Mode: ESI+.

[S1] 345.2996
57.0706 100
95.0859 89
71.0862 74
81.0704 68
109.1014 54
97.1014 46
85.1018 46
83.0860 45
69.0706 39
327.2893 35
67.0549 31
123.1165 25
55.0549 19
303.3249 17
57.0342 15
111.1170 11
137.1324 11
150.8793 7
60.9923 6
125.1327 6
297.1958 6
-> A weak lead: MG 17:0, C20H40O4, [M+H]+. Confidence 0.70. Retention time: 5.6 min.
Annotated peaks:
- 55.0549 C4H7+
- 57.0342 C3H5O+
- 57.0706 C4H9+
- 60.9923 CHO3+
- 67.0549 C5H7+
- 69.0706 C5H9+
- 71.0862 C5H11+
- 81.0704 C6H9+
- 83.0860 C6H11+
- 85.1018 C6H13+
- 95.0859 C7H11+
- 97.1014 C7H13+
- 109.1014 C8H13+
- 111.1170 C8H15+
- 123.1165 C9H15+
- 125.1327 C9H17+
- 137.1324 C10H17+
- 327.2893 C20H39O3+ (loss of H2O)

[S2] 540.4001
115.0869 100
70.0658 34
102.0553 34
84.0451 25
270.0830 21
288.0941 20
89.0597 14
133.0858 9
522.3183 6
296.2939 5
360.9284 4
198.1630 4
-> Best ion formula, uncertain: C29H54N3O6+. Confidence 0.66. Retention time: 5.9 min.
Structure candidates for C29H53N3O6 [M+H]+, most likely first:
- 11% CCCCCCCCC=CCCCCCCCCC(=O)NC(CCC(=O)O)C(=O)NC(CCCN)C(=O)O (in silico)
- 89% other
Annotated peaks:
- 70.0658 C4H8N+
- 84.0451 C4H6NO+
- 102.0553 C4H8NO2+
- 115.0869 C5H11N2O+

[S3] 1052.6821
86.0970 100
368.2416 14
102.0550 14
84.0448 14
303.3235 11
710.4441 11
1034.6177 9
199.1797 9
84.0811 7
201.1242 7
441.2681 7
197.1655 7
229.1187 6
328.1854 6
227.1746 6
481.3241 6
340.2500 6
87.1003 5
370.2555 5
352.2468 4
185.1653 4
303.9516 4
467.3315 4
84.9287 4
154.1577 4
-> Ion C53H94N7O14+, likely [M+NH4]+ of C53H90N6O14; structure open. Likely class: Peptidomimetics. Confidence 0.86. Retention time: 6.1 min.
Annotated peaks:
- 84.0448 C4H6NO+
- 84.0811 C5H10N+
- 86.0970 C5H12N+
- 102.0550 C4H8NO2+
- 185.1653 C10H21N2O+
- 197.1655 C11H21N2O+
- 201.1242 C9H17N2O3+
- 229.1187 C10H17N2O4+
- 303.3235 C15H39N6+
- 352.2468 C16H30N7O2+
- 368.2416 C16H30N7O3+
- 441.2681 C16H37N6O8+
- 467.3315 C34H43O+

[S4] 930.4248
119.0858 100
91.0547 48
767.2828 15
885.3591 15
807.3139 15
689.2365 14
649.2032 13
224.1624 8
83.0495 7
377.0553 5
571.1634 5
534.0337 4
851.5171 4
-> Fragments with one fitting formula: 119.0858 C9H11+, 91.0547 C7H7+, 83.0495 C5H7O+. Often a marker: 91.0547 (benzyl or tropylium); isomers are possible. No formula scored well. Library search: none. Retention time: 6.4 min.

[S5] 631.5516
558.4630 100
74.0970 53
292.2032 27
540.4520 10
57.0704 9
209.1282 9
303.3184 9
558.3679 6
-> Fragments with one fitting formula: 74.0970 C4H12N+, 57.0704 C4H9+. Ranked ion formulas (unconfirmed): C38H71N4O3+, score 0.14. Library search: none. Retention time: 6.7 min.

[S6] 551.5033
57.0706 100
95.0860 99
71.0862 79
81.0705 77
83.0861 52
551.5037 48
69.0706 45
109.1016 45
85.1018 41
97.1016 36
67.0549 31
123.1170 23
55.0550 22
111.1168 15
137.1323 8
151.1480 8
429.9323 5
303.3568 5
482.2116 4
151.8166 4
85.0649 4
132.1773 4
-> Best ion formula, uncertain: C35H67O4+. Retention time: 7.1 min.
Annotated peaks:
- 55.0550 C4H7+
- 57.0706 C4H9+
- 67.0549 C5H7+
- 69.0706 C5H9+
- 71.0862 C5H11+
- 81.0705 C6H9+
- 83.0861 C6H11+
- 85.0649 C5H9O+
- 85.1018 C6H13+
- 95.0860 C7H11+
- 97.1016 C7H13+
- 109.1016 C8H13+
- 111.1168 C8H15+
- 123.1170 C9H15+
- 137.1323 C10H17+
- 151.1480 C11H19+
- 551.5037 C35H67O4+ (precursor)

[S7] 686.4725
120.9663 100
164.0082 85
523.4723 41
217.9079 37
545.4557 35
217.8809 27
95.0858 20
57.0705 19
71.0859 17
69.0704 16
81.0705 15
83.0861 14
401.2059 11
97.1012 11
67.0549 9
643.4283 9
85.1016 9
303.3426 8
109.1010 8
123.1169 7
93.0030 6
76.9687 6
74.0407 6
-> The ion is C35H70NNaO8P+. Likely class: Glycerophospholipids. Confidence 0.97. Retention time: 7.4 min.
Annotated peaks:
- 57.0705 C4H9+
- 67.0549 C5H7+
- 69.0704 C5H9+
- 71.0859 C5H11+
- 81.0705 C6H9+
- 83.0861 C6H11+
- 85.1016 C6H13+
- 95.0858 C7H11+
- 97.1012 C7H13+
- 109.1010 C8H13+
- 123.1169 C9H15+
- 164.0082 C2H8NNaO4P+
- 401.2059 C18H35NaO6P+
- 545.4557 C33H62NaO4+

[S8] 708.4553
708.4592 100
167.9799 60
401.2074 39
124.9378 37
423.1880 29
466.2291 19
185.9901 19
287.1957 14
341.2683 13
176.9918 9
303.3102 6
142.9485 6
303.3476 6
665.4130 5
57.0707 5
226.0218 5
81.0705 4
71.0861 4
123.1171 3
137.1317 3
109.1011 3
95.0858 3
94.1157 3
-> Fragments with one fitting formula: 123.1171 C9H15+, 109.1011 C8H13+, 95.0858 C7H11+, 81.0705 C6H9+, 71.0861 C5H11+. No formula scored well. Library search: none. Retention time: 8.1 min.

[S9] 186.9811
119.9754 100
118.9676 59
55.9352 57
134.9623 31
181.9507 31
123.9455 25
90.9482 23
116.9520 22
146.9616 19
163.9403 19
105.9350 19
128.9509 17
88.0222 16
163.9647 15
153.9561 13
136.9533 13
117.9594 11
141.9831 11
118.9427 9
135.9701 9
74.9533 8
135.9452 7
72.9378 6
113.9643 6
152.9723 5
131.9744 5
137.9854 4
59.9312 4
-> Reads as inorganic or metal-containing ion. Confidence 0.80. Retention time: 8.3 min.

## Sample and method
The study covers: Botrytis cinerea, Bacillus subtilis
Acquired on: Q Exactive HF
Method: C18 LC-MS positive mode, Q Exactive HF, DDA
Dataset: Botrytis-Bacillus - Interaction
Repository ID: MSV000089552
